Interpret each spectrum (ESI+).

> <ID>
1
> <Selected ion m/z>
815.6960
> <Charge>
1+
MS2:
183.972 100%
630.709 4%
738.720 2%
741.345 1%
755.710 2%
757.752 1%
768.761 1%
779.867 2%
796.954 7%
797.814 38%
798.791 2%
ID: Best ion formula, uncertain: C47H96N2O6P+. Much of the strong signal is not assigned to this ion. tR 4445 s.

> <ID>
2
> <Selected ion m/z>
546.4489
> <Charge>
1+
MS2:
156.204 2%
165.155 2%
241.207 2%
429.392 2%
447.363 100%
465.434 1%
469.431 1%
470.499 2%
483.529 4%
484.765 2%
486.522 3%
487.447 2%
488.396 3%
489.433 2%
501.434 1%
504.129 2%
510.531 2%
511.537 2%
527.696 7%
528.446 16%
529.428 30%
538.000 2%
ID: Best ion formula, uncertain: C34H60NO4+. A better scan would help confirm this. tR 4444 s.

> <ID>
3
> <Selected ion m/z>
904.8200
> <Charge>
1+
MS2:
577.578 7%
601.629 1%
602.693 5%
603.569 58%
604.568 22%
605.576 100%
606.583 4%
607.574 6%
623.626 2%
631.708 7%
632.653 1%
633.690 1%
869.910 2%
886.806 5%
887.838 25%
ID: Best ion formula, uncertain: C57H108NO6+. The selected precursor is its M+2 isotope peak. tR 4441 s.

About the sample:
Organism or sample type: Mus musculus
Acquired on: LTQ Orbitrap Velos
Material: lung
Time: 1 days
Method: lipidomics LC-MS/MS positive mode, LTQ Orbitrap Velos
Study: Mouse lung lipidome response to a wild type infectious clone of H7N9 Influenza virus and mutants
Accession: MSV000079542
